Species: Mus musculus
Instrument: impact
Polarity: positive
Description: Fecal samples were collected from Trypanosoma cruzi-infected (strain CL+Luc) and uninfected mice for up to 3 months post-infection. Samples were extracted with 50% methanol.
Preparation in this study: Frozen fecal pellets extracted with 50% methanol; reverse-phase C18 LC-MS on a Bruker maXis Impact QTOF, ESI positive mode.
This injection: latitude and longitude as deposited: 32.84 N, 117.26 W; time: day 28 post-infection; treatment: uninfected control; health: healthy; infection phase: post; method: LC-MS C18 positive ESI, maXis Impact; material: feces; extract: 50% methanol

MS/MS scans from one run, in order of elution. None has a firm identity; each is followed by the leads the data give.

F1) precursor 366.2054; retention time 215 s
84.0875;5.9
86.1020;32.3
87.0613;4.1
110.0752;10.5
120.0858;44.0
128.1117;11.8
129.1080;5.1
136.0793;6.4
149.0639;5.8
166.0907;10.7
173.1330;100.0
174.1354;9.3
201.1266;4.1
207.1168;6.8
[M+H]+ of C18H27N3O5; a weak lead is Leu-Ser-Phe, CC(C)CC(N)C(=O)NC(CO)C(=O)NC(Cc1ccccc1)C(=O)O or something close to it.

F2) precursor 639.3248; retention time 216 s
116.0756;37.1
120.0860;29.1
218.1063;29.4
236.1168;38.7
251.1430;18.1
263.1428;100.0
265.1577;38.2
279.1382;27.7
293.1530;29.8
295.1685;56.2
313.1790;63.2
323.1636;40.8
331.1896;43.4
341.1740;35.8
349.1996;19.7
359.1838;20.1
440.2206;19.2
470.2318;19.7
Tentative composition C30H47N4O11+. (p = 0.64).
Annotated peaks: 265.1577 C14H21N2O3+; 359.1838 C16H27N2O7+
Ranked candidates for C30H46N4O11 [M+H]+: 14% CC(C)CC(NC(=O)C(NCC(=O)C(O)C(O)C(O)CO)C(C)O)C(=O)NC(Cc1ccccc1)C(=O)N1CCCC1C(=O)O (in silico); 86% something else

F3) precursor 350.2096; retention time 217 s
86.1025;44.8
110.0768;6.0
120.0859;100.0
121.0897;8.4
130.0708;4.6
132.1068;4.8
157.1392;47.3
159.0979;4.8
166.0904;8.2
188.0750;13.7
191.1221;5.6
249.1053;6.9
Ion C18H28N3O4+, likely [M+H]+ of C18H27N3O4; structure open. Some main peaks are unassigned, so the spectrum may be mixed.

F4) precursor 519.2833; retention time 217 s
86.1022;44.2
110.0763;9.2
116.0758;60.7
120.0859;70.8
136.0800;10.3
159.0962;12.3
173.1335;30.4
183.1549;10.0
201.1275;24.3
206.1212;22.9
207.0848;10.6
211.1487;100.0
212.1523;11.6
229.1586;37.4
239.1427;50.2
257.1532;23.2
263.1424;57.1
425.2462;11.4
Ion C26H39N4O7+, likely [M+H]+ of C26H38N4O7; structure open. Class: Carboxylic acids and derivatives. (p = 0.90).
Annotated peaks: 173.1335 C13H17+; 201.1275 C14H17O+; 211.1487 C16H19+; 425.2462 C25H33N2O4+ (loss of CH6N2O3)

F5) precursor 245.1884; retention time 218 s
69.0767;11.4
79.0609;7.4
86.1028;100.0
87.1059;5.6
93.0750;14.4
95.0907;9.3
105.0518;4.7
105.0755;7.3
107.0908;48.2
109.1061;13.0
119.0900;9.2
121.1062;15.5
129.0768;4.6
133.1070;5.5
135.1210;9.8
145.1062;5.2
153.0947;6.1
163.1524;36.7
Tentative composition C12H25N2O3+. A better scan would help confirm this. Some main peaks are unassigned, so the spectrum may be mixed.

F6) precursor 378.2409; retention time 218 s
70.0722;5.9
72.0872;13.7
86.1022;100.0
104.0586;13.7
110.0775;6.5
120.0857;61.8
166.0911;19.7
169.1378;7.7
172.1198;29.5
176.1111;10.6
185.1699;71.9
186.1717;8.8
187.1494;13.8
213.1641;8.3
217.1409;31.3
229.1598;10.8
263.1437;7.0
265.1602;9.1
Tentative composition C20H32N3O4+. A better scan would help confirm this. Some main peaks are unassigned, so the spectrum may be mixed.

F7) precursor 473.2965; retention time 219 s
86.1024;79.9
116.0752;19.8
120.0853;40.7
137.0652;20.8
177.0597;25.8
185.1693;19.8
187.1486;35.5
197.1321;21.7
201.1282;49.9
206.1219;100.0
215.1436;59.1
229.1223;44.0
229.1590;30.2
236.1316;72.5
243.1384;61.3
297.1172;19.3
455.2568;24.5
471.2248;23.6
Ion C22H41N4O7+, likely [M+H]+ of C22H40N4O7; structure open. A better scan would help confirm this. (p = 0.84).
Annotated peaks: 187.1486 C14H19+; 197.1321 C15H17+; 201.1282 C14H17O+; 215.1436 C15H19O+; 229.1590 C16H21O+; 243.1384 C16H19O2+

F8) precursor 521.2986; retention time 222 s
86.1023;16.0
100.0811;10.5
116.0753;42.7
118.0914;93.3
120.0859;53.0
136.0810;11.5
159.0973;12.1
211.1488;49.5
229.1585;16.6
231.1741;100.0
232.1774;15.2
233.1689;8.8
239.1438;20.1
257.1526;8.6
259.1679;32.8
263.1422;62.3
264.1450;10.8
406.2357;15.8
Tentative composition C26H41N4O7+. (p = 0.51).
Annotated peaks: 211.1488 C16H19+; 239.1438 C17H19O+; 257.1526 C12H21N2O4+; 259.1679 C12H23N2O4+; 406.2357 C21H32N3O5+

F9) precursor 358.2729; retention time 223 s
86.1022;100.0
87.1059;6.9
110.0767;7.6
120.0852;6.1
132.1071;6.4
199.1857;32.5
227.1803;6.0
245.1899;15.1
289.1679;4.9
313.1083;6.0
Tentative composition C18H36N3O4+. Some main peaks are unassigned, so the spectrum may be mixed.

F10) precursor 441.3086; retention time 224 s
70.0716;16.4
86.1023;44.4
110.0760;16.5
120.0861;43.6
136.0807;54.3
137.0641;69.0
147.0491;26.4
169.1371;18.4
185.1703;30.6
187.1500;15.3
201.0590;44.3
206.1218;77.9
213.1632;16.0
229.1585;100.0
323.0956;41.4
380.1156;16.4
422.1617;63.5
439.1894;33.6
Ion C22H41N4O5+, likely [M+H]+ of C22H40N4O5; structure open. Some main peaks are unassigned, so the spectrum may be mixed.

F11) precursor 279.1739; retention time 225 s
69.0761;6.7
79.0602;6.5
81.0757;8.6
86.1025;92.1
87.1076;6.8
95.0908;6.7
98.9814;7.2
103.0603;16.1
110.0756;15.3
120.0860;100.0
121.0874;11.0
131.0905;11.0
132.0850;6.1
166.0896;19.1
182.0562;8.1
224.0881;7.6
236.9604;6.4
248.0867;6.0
Tentative composition C15H23N2O3+. A better scan would help confirm this. Some main peaks are unassigned, so the spectrum may be mixed.

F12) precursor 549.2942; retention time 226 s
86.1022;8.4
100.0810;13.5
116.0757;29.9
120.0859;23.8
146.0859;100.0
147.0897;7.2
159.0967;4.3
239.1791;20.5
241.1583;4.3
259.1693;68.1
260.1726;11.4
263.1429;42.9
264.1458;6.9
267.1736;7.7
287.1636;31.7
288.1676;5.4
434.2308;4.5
Tentative composition C27H41N4O8+. (p = 0.63).
Annotated peaks: 434.2308 C22H32N3O6+

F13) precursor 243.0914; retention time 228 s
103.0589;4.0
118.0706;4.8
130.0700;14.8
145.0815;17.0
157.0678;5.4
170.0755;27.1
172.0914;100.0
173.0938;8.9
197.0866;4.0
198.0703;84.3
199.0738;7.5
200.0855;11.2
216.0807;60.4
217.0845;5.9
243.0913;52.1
Likely lumichrome, Cc1cc2nc3[nH]c(=O)[nH]c(=O)c3nc2cc1C (C12H10N4O2, [M+H]+). Some main peaks are unassigned, so the spectrum may be mixed.

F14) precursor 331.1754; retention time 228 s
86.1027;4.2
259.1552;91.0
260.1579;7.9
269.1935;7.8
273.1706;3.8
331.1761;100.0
Ranked ion formulas (unconfirmed): C20H27O2S+, score 0.29. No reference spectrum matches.

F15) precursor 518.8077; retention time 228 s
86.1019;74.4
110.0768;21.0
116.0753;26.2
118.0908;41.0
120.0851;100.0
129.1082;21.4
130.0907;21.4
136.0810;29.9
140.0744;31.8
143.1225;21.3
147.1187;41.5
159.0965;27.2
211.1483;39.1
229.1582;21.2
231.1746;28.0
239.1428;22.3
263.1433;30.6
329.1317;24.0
By mass alone: 147.1187 C11H15+. Formula: undetermined. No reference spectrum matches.

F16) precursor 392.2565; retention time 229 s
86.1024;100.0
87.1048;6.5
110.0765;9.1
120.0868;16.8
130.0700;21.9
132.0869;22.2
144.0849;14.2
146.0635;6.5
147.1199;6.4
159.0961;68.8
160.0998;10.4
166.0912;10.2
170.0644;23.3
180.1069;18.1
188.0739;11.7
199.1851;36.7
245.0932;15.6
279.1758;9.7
Ion C21H34N3O4+, likely [M+H]+ of C21H33N3O4; structure open. Some main peaks are unassigned, so the spectrum may be mixed.

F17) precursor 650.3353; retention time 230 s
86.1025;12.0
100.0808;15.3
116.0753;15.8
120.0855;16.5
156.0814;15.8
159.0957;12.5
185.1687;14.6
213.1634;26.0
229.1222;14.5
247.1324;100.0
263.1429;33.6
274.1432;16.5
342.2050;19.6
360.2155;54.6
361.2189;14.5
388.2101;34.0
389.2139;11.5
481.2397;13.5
Ranked ion formulas (unconfirmed): C30H53NO12P+, score 0.11. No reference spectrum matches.

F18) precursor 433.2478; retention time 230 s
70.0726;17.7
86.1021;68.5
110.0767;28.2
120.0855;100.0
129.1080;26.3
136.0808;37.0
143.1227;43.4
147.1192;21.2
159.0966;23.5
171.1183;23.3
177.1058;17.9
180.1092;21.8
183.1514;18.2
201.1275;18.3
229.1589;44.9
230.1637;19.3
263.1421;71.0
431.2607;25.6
Tentative composition C22H33N4O5+.

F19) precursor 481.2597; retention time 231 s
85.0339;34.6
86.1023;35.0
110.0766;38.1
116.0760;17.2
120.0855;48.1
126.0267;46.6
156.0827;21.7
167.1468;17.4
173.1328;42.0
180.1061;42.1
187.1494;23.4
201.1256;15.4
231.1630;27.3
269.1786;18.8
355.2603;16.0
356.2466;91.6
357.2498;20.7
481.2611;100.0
Ion C21H41N2O8S+, likely [M+H]+ of C21H40N2O8S; structure open. Class: Fatty Acyls. A better scan would help confirm this. (p = 0.88).
Annotated peaks: 120.0855 C5H14NS+; 156.0827 C11H10N+; 173.1328 C13H17+; 180.1061 C7H18NO2S+; 187.1494 C14H19+; 201.1256 C9H17N2O3+; 355.2603 C19H35N2O4+; 356.2466 C19H34NO5+; 481.2611 C21H41N2O8S+ (precursor)
Ranked candidates for C21H40N2O8S [M+H]+: 18% C[N+](C)(C)CC(CC(=O)[O-])OC(=O)CCCCCCCCCCC(=O)NCCS(=O)(=O)O (in silico); 82% something else

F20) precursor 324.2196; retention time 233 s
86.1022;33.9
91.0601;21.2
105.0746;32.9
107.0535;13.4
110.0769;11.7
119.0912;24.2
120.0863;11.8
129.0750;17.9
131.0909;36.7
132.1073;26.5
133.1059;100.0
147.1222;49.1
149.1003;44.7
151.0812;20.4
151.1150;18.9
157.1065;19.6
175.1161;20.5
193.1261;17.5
Tentative composition C18H30NO4+. Some main peaks are unassigned, so the spectrum may be mixed.

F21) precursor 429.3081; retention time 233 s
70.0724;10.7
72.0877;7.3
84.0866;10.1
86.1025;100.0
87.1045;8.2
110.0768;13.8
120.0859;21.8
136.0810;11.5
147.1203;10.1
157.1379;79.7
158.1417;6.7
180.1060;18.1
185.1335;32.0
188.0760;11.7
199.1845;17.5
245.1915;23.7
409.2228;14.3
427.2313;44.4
Ion C21H41N4O5+, likely [M+H]+ of C21H40N4O5; structure open. Some main peaks are unassigned, so the spectrum may be mixed.

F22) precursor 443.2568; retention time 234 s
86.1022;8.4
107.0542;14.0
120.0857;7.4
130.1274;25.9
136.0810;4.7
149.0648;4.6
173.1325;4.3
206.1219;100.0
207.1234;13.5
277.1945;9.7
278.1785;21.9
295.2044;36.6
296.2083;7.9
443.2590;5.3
Tentative composition C25H35N2O5+. A better scan would help confirm this. Some main peaks are unassigned, so the spectrum may be mixed.

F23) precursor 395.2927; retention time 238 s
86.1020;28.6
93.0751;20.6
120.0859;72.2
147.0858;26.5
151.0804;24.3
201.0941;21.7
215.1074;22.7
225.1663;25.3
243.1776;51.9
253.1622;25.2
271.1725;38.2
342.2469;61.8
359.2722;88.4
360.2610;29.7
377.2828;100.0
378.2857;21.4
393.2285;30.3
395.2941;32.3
Ion C22H39N2O4+, likely [M+H]+ of C22H38N2O4; structure open. Some main peaks are unassigned, so the spectrum may be mixed.

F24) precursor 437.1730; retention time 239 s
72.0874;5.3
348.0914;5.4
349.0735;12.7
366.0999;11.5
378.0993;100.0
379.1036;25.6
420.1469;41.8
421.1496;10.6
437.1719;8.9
Mass differences fit NH3 to 420.1469, C3H9N to 378.0993. Ranked ion formulas (unconfirmed): C16H29N4O8S+, score 0.26. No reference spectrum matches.

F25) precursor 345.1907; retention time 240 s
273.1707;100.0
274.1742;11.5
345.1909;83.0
Tentative composition C21H29O2S+. A better scan would help confirm this. (p = 0.71).
Annotated peaks: 273.1707 C18H25S+ (loss of C3H4O2); 345.1909 C21H29O2S+ (precursor)
Ranked candidates for C21H28O2S [M+H]+: 25% CC(=O)C1CCC2C3CC4SCC5(CCC(=O)C=C45)C3CCC12C; 5% CC(=O)C1CCC2C3CC4=C5CC(=O)CCC5(CS4)C3CCC12C; 70% something else
